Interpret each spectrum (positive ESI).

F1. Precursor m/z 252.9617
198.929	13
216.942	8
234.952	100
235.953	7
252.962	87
Reads as inorganic or metal-containing ion. Confidence 0.80. It comes off at 1.6 min.

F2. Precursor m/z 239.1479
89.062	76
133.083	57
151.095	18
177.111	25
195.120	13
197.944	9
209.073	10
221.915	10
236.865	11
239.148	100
[M+H]+ of C10H22O6; best candidate, uncertain: pentaethylene glycol, OCCOCCOCCOCCOCCO. It comes off at 1.4 min.

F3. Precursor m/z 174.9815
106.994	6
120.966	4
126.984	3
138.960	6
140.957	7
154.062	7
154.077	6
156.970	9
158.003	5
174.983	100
Reads as inorganic or metal-containing ion. A better scan would help confirm this. Confidence 0.75. It comes off at 1.4 min.

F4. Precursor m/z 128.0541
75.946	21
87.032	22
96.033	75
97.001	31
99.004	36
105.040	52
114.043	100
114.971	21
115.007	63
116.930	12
Best ion formula, uncertain: C6H10NS+. A better scan would help confirm this. Some main peaks are unassigned, so the spectrum may be mixed. It comes off at 1.5 min.

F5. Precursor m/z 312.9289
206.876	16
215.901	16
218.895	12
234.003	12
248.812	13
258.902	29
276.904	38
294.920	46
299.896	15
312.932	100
Reads as inorganic or metal-containing ion. A better scan would help confirm this. Confidence 0.68. It comes off at 1.5 min.

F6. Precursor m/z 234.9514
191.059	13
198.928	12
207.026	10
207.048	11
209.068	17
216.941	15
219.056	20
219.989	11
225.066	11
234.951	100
Reads as inorganic or metal-containing ion. A better scan would help confirm this. Confidence 0.76. It comes off at 1.5 min.

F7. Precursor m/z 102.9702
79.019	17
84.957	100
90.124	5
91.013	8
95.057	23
Reads as inorganic or metal-containing ion. A better scan would help confirm this. Confidence 0.78. It comes off at 1.6 min.

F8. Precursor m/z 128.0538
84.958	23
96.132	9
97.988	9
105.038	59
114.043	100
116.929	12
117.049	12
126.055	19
Best ion formula, uncertain: C6H10NS+. A better scan would help confirm this. Some main peaks are unassigned, so the spectrum may be mixed. It comes off at 1.5 min.

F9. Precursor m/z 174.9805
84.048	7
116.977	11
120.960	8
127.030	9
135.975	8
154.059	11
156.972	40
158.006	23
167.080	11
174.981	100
Reads as inorganic or metal-containing ion. A better scan would help confirm this. Confidence 0.72. It comes off at 1.5 min.

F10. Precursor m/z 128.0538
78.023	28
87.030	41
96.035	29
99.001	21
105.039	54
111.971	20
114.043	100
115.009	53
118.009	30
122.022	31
Best ion formula, uncertain: C6H10NS+. A better scan would help confirm this. Some main peaks are unassigned, so the spectrum may be mixed. It comes off at 1.4 min.

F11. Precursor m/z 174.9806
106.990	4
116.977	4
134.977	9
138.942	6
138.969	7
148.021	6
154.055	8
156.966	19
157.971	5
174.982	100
Reads as inorganic or metal-containing ion. A better scan would help confirm this. Confidence 0.71. It comes off at 1.5 min.

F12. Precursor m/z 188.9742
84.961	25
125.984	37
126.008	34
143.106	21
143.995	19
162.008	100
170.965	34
Reads as inorganic or metal-containing ion. Confidence 0.80. It comes off at 1.5 min.

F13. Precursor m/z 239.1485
89.060	36	C4H9O2+ (piece *CCOCCO)
91.067	6
133.085	57	C6H13O3+ (piece *CCOCCOCCO)
153.009	6
193.061	9
195.121	11	C8H19O5+ (loss of C2H4O)
210.072	6
220.055	10
230.995	6
239.148	100	C10H23O6+ precursor
[M+H]+ of C10H22O6, probably pentaethylene glycol, OCCOCCOCCOCCOCCO. Class: Organooxygen compounds. A better scan would help confirm this. Confidence 0.74. It comes off at 1.5 min.
Structure candidates for C10H22O6 [M+H]+, most likely first: 0.74 pentaethylene glycol, OCCOCCOCCOCCOCCO | 0.26 not listed

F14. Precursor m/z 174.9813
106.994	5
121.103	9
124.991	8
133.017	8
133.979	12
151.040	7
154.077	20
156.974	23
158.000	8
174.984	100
Reads as inorganic or metal-containing ion. A better scan would help confirm this. Confidence 0.70. It comes off at 1.4 min.

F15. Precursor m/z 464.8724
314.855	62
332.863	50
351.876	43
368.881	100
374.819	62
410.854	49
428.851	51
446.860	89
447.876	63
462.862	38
Neutral losses: H2O to 446.860, 2 H2O to 428.851. It comes off at 1.6 min.

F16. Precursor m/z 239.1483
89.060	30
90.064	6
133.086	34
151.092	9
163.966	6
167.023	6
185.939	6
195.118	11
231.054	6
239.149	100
Best ion formula, uncertain: C10H23O6+. It comes off at 1.5 min.

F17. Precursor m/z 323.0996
189.048	7
207.053	17
225.058	6
233.068	10	C13H10N2NaO+ (loss of C3H6O3)
234.077	7
251.083	24	C15H11N2O2+ (loss of CH5NaO2)
277.096	100	C15H14N2NaO2+ (loss of CH2O2)
278.096	12
295.105	18	C15H16N2NaO3+ (loss of CO)
323.101	16	C16H16N2NaO4+ precursor
Best ion formula, uncertain: C16H16N2NaO4+. Confidence 0.61. It comes off at 1.5 min.

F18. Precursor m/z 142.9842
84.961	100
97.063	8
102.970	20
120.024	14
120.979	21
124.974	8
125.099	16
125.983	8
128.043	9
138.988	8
Reads as inorganic or metal-containing ion. Confidence 0.80. It comes off at 1.5 min.

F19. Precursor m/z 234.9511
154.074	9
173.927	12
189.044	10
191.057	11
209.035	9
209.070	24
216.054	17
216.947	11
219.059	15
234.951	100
Reads as inorganic or metal-containing ion. A better scan would help confirm this. Confidence 0.71. It comes off at 1.4 min.

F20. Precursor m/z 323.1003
163.026	6
188.905	5
189.046	5
233.101	8
237.881	4
251.077	12
277.094	100	C17H13N2O2+ (loss of CH2O2)
277.167	5
278.098	5
323.103	16	C18H15N2O4+ precursor
Best ion formula, uncertain: C18H15N2O4+. A better scan would help confirm this. Confidence 0.73. It comes off at 1.4 min.
Structure candidates for C18H14N2O4 [M+H]+, most likely first: 0.12 CC(C(=O)O)N1C(=O)c2ccccc2N2C(=O)c3ccccc3C21 (in silico) | 0.88 not listed

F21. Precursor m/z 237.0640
89.061	9
133.085	8
164.928	4
173.057	6
191.057	9
207.052	5
209.069	21	C13H9N2O+ (loss of CO)
219.055	40
220.062	5
237.065	100	C14H9N2O2+ precursor
Best ion formula, uncertain: C14H9N2O2+. A better scan would help confirm this. Confidence 0.72. It comes off at 1.4 min.

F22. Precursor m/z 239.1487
89.060	28	C4H9O2+ (piece *CCOCCO)
133.086	44	C6H13O3+ (piece *CCOCCOCCO)
133.106	5
134.086	6
174.929	6
177.112	18	C8H17O4+ (piece *CCOCCOCCOCCO)
195.121	8	C8H19O5+ (loss of C2H4O)
203.907	6
209.951	6
239.149	100	C10H23O6+ precursor
[M+H]+ of C10H22O6, probably pentaethylene glycol, OCCOCCOCCOCCOCCO. Class: Organooxygen compounds. A better scan would help confirm this. Confidence 0.86. It comes off at 1.5 min.
Structure candidates for C10H22O6 [M+H]+, most likely first: 0.86 pentaethylene glycol, OCCOCCOCCOCCOCCO | 0.14 not listed

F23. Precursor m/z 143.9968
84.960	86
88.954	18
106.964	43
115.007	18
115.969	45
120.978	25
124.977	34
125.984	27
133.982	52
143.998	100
Reads as inorganic or metal-containing ion. Confidence 0.80. It comes off at 1.5 min.

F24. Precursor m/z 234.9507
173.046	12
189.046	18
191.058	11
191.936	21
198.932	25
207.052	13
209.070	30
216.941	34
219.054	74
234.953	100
Reads as inorganic or metal-containing ion. A better scan would help confirm this. Confidence 0.74. It comes off at 1.5 min.

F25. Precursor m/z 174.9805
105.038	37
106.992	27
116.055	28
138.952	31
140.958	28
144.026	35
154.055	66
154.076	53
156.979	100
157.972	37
Reads as inorganic or metal-containing ion. A better scan would help confirm this. Confidence 0.72. It comes off at 1.5 min.

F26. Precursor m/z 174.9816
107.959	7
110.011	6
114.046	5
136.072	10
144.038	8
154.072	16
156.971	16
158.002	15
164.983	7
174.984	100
Reads as inorganic or metal-containing ion. A better scan would help confirm this. Confidence 0.77. It comes off at 1.5 min.

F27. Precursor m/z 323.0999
207.075	4	C10H11N2O3+
207.883	7
225.074	6
233.069	27
234.074	5
251.077	18
277.098	100	C17H13N2O2+ (loss of CH2O2)
278.898	5
295.107	11	C17H15N2O3+ (loss of CO)
307.895	5
Best ion formula, uncertain: C18H15N2O4+. A better scan would help confirm this. Confidence 0.69. It comes off at 1.4 min.
Structure candidates for C18H14N2O4 [M+H]+, most likely first: 0.12 CC(C(=O)O)N1C(=O)c2ccccc2N2C(=O)c3ccccc3C21 (in silico) | 0.88 not listed

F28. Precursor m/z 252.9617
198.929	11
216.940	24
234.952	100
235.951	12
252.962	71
Reads as inorganic or metal-containing ion. Confidence 0.80. It comes off at 1.6 min.

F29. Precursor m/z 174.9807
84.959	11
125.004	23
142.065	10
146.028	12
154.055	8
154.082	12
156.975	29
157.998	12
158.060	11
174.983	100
Reads as inorganic or metal-containing ion. A better scan would help confirm this. Confidence 0.72. It comes off at 1.5 min.

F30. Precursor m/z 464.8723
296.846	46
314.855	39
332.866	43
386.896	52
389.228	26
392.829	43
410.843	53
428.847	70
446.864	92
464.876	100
Neutral losses: H2O to 446.864, 3 H2O to 410.843. It comes off at 1.5 min.

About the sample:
Organism or sample type: Homo sapiens
Instrument: maXis
Preparation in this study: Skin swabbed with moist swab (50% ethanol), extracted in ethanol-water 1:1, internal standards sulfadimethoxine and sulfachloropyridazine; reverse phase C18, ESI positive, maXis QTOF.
Material: facial skin swab
Method: C18 reverse phase, ESI positive, maXis
Extract: ethanol-water 1:1
Clinical group: healthy
Study: Shiseido skin samples
Tags: skin, beauty products
